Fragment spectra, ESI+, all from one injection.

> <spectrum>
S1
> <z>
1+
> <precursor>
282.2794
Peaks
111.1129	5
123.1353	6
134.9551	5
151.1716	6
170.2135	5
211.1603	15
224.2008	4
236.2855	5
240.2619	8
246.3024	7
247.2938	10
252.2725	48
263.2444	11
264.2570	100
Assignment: Ion formula probably C18H36NO+. RT = 21.6 min

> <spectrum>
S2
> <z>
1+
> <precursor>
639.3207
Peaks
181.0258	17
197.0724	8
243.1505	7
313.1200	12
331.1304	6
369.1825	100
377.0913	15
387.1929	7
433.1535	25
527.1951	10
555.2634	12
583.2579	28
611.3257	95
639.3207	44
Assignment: Neutral losses: CO to 611.3257, C4H8 to 583.2579. RT = 21.7 min

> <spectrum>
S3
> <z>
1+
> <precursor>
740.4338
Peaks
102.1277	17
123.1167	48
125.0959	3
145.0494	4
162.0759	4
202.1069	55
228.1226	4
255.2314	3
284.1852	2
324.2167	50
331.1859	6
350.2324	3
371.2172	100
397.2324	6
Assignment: Tentative formulas, best first: C35H67NO13P+ (score 0.12, explains 100%). Low-mass fragments fit 123.1167 C9H15+, 102.1277 C6H16N+. RT = 21.7 min

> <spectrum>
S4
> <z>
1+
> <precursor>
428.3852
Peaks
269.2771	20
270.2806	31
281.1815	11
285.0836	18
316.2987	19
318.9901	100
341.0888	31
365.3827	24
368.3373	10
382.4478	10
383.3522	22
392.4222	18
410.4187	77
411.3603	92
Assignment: Neutral losses: NH3 to 411.3603. RT = 21.8 min

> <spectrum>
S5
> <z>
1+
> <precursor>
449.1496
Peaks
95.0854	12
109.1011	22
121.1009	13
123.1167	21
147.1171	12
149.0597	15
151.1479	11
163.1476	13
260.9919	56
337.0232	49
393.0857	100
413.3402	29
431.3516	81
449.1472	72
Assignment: Neutral losses: C4H8 to 393.0857. Low-mass fragments fit 163.1476 C12H19+, 151.1479 C11H19+, 147.1171 C11H15+, 123.1167 C9H15+, 121.1009 C9H13+, 109.1011 C8H13+, 95.0854 C7H11+. RT = 22.2 min

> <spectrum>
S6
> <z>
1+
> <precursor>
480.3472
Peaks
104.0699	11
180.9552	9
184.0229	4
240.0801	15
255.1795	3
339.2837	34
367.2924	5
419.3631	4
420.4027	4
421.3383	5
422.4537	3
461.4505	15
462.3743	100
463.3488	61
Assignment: The ion is C24H51NO6P+. A better scan would help confirm this. RT = 22.3 min

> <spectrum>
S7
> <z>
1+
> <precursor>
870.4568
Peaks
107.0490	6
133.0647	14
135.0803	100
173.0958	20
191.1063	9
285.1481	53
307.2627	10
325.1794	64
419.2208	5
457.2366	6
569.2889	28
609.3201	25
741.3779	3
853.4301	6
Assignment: C54H64NO9+; most likely C54H60O9 as [M+NH4]+. No structure assigned. RT = 22.3 min.
Structure candidates for C54H60O9 [M+NH4]+, most likely first: 0.16 CC1(C)c2ccc(cc2)OCC(O)COc2ccc(cc2)C(C)(C)c2ccc(cc2)OCC(O)COc2ccc(cc2)C(C)(C)c2ccc(cc2)OCC(O)COc2ccc1cc2; 0.06 CC(C)(c1ccc(O)cc1)c1ccc(OCC(O)COc2ccc(C(C)(C)c3ccc(OCC(O)COc4ccc(C(C)(C)c5ccc(OCC6CO6)cc5)cc4)cc3)cc2)cc1 (in silico); 0.03 C=C(C)c1ccccc1OCC(O)COc1ccc(C(C)(C)c2ccc(OCC(O)COc3ccc(C(C)(C)c4ccc(OCC(O)COc5ccccc5)cc4)cc3)cc2)cc1 (in silico); 0.75 other
Assigned peaks: m/z 107.0490 C7H7O+; m/z 133.0647 C9H9O+; m/z 135.0803 C9H11O+; m/z 173.0958 C12H13O+; m/z 191.1063 C12H15O2+; m/z 285.1481 C18H21O3+; m/z 307.2627 C20H35O2+; m/z 325.1794 C21H25O3+; m/z 419.2208 C27H31O4+; m/z 457.2366 C30H33O4+; m/z 569.2889 C36H41O6+; m/z 609.3201 C39H45O6+; m/z 853.4301 C54H61O9+

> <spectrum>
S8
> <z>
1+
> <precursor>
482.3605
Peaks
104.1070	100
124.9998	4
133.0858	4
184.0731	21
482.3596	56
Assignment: Probably LPC O-16:0, C24H52NO6P, as [M+H]+. RT = 22.4 min.
Assigned peaks: m/z 104.1070 C5H14NO+; m/z 124.9998 C2H6O4P+; m/z 184.0731 C5H15NO4P+; m/z 482.3596 precursor

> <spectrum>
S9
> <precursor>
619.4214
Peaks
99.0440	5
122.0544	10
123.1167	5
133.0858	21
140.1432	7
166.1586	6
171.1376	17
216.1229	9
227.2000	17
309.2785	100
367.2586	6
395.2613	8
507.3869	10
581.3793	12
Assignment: Low-mass fragments fit 166.1586 C11H20N+, 140.1432 C9H18N+. RT = 22.8 min

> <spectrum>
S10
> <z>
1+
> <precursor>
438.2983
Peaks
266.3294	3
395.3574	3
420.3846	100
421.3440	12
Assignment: The ion is C21H45NO6P+. A better scan would help confirm this. Much of the strong signal is not assigned to this ion. RT = 22.9 min

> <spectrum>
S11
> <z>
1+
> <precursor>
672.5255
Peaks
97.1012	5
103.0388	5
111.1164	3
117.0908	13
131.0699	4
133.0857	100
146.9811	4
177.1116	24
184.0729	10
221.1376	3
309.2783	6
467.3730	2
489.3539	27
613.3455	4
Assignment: Tentatively CCCCCCCCCCCCCCOCCOCCOCCOCCOCCOCCOCCOCCOCCOCCO or a related isomer (C34H70O11, [M+NH4]+). RT = 23.1 min.
Structure candidates for C34H70O11 [M+NH4]+, most likely first: 0.41 CCCCCCCCCCCCCCOCCOCCOCCOCCOCCOCCOCCOCCOCCOCCO; 0.59 other
Assigned peaks: m/z 97.1012 C7H13+; m/z 103.0388 C4H7O3+; m/z 117.0908 C6H13O2+; m/z 133.0857 C6H13O3+; m/z 177.1116 C8H17O4+; m/z 184.0729 C9H12O4+•; m/z 309.2783 C20H37O2+

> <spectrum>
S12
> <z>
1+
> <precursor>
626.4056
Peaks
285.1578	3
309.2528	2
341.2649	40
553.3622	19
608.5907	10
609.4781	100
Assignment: The ion is C37H56NO7+. A better scan would help confirm this. Much of the strong signal is not assigned to this ion. RT = 23.2 min

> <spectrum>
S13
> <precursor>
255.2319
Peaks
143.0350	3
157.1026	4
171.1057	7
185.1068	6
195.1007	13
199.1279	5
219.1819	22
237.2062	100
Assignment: The ion is C16H31O2+. A better scan would help confirm this. Much of the strong signal is not assigned to this ion. RT = 23.9 min

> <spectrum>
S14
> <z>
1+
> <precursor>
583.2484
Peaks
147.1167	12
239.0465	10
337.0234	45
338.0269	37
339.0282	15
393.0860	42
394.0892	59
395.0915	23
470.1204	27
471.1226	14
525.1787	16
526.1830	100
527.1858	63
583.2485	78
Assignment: Neutral losses: C4H8 to 527.1858. Low-mass fragments fit 147.1167 C11H15+. RT = 24.6 min

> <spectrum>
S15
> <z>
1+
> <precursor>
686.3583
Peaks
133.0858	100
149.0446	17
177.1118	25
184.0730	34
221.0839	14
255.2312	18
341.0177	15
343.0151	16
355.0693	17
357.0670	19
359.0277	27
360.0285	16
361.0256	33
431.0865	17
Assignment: Unassigned. RT = 25.2 min

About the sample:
Source: Homo sapiens
Acquired on: LTQ Orbitrap Velos
Study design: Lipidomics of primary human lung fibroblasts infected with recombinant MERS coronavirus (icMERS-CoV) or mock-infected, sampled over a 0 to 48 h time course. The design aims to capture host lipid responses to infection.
Treatment: mock infection (control)
Time: 36 h
Method: lipidomics LC-MS/MS, HSST3 column, positive mode
Material: primary lung fibroblasts
Study: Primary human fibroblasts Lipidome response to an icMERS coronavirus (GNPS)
